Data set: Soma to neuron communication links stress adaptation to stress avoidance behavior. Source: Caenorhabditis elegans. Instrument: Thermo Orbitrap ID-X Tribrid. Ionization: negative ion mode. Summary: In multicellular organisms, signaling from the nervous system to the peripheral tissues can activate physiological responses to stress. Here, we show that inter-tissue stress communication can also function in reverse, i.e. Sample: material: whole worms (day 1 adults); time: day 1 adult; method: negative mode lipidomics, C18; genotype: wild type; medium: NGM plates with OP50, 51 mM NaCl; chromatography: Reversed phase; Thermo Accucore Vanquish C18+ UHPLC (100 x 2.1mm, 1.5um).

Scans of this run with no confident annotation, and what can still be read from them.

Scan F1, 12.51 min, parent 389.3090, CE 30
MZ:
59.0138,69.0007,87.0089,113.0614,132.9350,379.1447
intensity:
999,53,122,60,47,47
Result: Formula candidates: C22H45O3S- (score 0.45, explains 60%). The spectrum may be mixed.

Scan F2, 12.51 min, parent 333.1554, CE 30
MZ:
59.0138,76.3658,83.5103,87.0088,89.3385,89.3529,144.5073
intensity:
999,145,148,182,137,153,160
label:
C2H3O2-,-,-,C3H3O3-,-,-,-
Result: Ion formula probably C15H25O8-.

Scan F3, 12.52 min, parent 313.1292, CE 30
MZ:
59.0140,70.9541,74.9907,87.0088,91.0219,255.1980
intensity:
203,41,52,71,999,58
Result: Ion formula probably C15H21O7-. Another ion of the same compound would help confirm this. Much of the strong signal is not assigned to this ion. The spectrum may be mixed.

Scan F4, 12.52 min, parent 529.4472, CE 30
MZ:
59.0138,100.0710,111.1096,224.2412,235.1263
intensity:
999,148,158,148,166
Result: Formula candidates: C31H61O6- (score 0.40, explains 39%). The spectrum may be mixed.

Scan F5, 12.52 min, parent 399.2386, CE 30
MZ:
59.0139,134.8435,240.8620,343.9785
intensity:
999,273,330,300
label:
C2H3O2-,-,-,-
Result: Ion formula probably C21H35O7-. The spectrum may be mixed.

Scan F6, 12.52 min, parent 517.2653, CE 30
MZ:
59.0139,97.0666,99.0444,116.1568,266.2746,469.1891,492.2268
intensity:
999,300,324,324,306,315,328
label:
C2H3O2-,C6H9O-,C5H7O2-,-,-,-,-
Result: Ion formula probably C25H41O11-. This scan alone may not settle the call. The spectrum may be mixed.

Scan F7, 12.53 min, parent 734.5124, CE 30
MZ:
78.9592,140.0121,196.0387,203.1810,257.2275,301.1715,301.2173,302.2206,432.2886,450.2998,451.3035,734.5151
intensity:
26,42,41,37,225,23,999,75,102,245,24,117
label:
-,C2H7NO4P-,C5H11NO5P-,-,C19H29-,-,C20H29O2-,-,C22H43NO5P-,C22H45NO6P-,-,C42H73NO7P- precursor
Result: Ion formula probably C42H73NO7P-.

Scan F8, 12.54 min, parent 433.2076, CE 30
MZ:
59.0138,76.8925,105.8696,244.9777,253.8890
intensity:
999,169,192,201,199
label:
C2H3O2-,-,-,-,-
Result: Ion formula probably C20H33O10-.

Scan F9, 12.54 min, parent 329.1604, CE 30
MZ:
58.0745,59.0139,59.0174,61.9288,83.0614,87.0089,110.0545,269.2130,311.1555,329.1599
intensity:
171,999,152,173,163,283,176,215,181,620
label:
-,C2H3O2-,-,-,-,C3H3O3-,-,-,-,C16H25O7- precursor
Result: Ion formula probably C16H25O7-. This scan alone may not settle the call. The spectrum may be mixed.

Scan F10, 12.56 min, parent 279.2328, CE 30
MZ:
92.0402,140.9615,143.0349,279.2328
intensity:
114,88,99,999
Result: Ion formula probably C18H31O2-. This scan alone may not settle the call.

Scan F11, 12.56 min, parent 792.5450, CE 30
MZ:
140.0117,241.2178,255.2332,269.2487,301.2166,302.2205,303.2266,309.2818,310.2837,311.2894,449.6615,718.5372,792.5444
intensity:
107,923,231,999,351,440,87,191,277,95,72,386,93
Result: Tentatively the lipid PE 40:6 (C45H78NO8P, [M-H]-). The selected precursor is its M+2 isotope peak. The spectrum may be mixed.

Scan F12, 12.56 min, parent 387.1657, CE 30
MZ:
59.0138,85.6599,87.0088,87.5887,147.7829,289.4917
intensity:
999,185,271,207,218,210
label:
C2H3O2-,-,C3H3O3-,-,-,-
Result: Ion formula C18H27O9-; adduct and structure open. The spectrum may be mixed.

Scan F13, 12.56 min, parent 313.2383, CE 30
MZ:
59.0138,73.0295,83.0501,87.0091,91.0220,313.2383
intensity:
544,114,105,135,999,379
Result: Ion formula probably C18H33O4-. The spectrum may be mixed.

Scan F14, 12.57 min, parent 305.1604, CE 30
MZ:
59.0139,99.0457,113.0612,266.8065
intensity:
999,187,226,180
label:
C2H3O2-,C5H7O2-,C6H9O2- loss of C8H16O5,-
Result: Ion formula probably C14H25O7-.

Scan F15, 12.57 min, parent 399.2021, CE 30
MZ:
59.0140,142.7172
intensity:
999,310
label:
C2H3O2-,-
Result: Ion formula C20H31O8-; adduct and structure open. This scan alone may not settle the call. The spectrum may be mixed.
